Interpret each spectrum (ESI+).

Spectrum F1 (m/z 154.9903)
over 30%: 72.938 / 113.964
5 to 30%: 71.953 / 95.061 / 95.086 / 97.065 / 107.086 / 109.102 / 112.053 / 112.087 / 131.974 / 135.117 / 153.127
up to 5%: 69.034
Probably not a sample metabolite as such: iron adduct ion, FeC4H7N2O+. RT 627 s.

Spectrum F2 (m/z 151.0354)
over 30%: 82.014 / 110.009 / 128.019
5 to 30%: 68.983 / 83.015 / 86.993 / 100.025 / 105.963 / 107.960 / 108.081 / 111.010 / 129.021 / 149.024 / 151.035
Probably not a sample metabolite as such: magnesium adduct ion, MgC5H7N2O2+. A better scan would help confirm this. RT 628 s.

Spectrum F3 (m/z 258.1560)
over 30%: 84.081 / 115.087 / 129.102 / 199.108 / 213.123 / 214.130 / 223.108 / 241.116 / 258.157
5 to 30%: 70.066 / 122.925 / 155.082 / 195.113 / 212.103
Ion formula probably C10H20N5O3+. This spectrum alone may not be enough to confirm it. RT 628 s.
Peak assignments: 258.157 = C10H20N5O3+ (precursor); 214.130 = C8H16N5O2+; 212.103 = C9H14N3O3+; 199.108 = C9H15N2O3+; 155.082 = C7H11N2O2+; 129.102 = C6H13N2O+; 115.087 = C5H11N2O+; 84.081 = C5H10N+; 70.066 = C4H8N+

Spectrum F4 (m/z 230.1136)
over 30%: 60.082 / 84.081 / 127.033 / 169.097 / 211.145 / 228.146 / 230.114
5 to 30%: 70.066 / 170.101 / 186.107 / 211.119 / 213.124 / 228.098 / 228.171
Ion formula probably C9H16N3O4+. This spectrum alone may not be enough to confirm it. RT 631 s.

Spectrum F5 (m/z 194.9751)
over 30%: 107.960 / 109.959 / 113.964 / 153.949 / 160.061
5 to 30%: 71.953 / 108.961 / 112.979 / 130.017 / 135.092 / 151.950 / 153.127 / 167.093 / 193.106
Reads as inorganic or metal-containing ion. RT 631 s.

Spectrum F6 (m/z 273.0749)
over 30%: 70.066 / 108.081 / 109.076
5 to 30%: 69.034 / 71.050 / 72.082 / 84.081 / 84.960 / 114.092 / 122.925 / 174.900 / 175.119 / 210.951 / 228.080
Likely formula C11H14N4O2 ([M+K]+, ion C11H14KN4O2+). This ion alone may not settle the call. RT 633 s.
Peak assignments: 114.092 = C6H12NO+; 109.076 = C6H9N2+; 108.081 = C7H10N+; 84.081 = C5H10N+; 72.082 = C4H10N+; 71.050 = C4H7O+; 70.066 = C4H8N+; 69.034 = C4H5O+

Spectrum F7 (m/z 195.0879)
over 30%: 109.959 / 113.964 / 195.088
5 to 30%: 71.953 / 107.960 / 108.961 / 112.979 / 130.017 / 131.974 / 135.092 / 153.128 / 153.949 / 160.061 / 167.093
Losses from the precursor: CO to 167.093. Fragments with one fitting formula: 167.093 C7H11N4O+. RT 634 s.

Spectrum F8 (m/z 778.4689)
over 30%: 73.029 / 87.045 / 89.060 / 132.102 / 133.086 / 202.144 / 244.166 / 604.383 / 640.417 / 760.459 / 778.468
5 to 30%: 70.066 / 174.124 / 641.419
Fragments with one fitting formula: 174.124 C7H16N3O2+, 133.086 C6H13O3+, 132.102 C6H14NO2+, 89.060 C4H9O2+, 87.045 C4H7O2+. Commonly read as 133.086 (polyethylene glycol unit), 89.060 (polyethylene glycol unit), though other structures fit. RT 634 s.

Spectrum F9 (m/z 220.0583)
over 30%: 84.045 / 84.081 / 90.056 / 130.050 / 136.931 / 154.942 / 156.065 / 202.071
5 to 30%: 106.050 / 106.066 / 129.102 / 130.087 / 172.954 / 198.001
Ion formula C6H15KNO5+; adduct and structure open. This ion alone may not settle the call. RT 635 s.

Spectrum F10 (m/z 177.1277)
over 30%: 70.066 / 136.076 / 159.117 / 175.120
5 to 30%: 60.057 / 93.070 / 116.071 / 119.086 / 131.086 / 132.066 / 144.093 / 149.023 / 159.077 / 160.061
Losses from the precursor: H2O to 159.117, C2H6O to 131.086. Fragments with one fitting formula: 159.117 C12H15+, 131.086 C10H11+, 119.086 C9H11+, 93.070 C7H9+. RT 635 s.

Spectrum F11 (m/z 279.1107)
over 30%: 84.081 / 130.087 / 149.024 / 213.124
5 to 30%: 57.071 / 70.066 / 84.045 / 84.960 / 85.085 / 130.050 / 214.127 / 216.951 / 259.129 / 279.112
Fragments with one fitting formula: 130.087 C6H12NO2+, 130.050 C5H8NO3+, 84.081 C5H10N+, 84.045 C4H6NO+. Commonly read as 84.081 (lysine or pipecolate immonium), though other structures fit. RT 637 s.

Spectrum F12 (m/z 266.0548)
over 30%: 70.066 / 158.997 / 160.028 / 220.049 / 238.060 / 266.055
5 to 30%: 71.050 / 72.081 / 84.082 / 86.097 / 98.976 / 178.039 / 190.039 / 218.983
Reads as metal adduct ion. RT 639 s.

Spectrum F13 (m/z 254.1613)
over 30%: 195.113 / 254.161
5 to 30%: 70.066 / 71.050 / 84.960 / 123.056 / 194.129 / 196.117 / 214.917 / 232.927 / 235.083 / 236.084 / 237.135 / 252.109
Ion formula probably C11H20N5O2+. RT 653 s.
Structure candidates for C11H19N5O2 [M+H]+, most likely first: Verpacamide A, NC(N)=NCCCC1NC(=O)C2CCCN2C1=O: 0.32; not listed: 0.68
Peak assignments: 254.161 = C11H20N5O2+ (precursor); 237.135 = C11H17N4O2+; 195.113 = C10H15N2O2+; 194.129 = C10H16N3O+; 123.056 = C6H7N2O+; 71.050 = C4H7O+; 70.066 = C4H8N+

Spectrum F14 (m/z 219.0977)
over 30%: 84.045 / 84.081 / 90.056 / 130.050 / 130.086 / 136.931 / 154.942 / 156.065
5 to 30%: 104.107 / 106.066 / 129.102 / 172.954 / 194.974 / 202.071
Ion formula probably C8H15N2O5+. May be an in-source fragment. RT 655 s.
Peak assignments: 202.071 = C8H12NO5+; 156.065 = C7H10NO3+; 130.086 = C6H12NO2+; 130.050 = C5H8NO3+; 129.102 = C6H13N2O+; 106.066 = C7H8N+; 104.107 = C5H14NO+; 90.056 = C3H8NO2+; 84.081 = C5H10N+; 84.045 = C4H6NO+

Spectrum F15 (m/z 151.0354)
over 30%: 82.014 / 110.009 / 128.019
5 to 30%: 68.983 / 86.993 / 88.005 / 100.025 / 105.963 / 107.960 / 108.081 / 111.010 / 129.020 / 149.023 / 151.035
Probably not a sample metabolite as such: magnesium adduct ion, MgC5H7N2O2+. RT 655 s.

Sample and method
Species: Streptomyces nojiriensis
Acquired on: Q Exactive HF
Material: culture extract
Strain: JCM 3382
Genotype: wild type
Genome: CP071139
Dataset: LC-MS/MS analaysis of Streptomyces nojiriensis JCM 3382 for secondary metabolite screening
Keywords: Streptomyces nojiriensis JCM 3382, antibiotics, nojirimycin, biosynthetic gene cluster, secondary metabolism, comparative genomics
Repository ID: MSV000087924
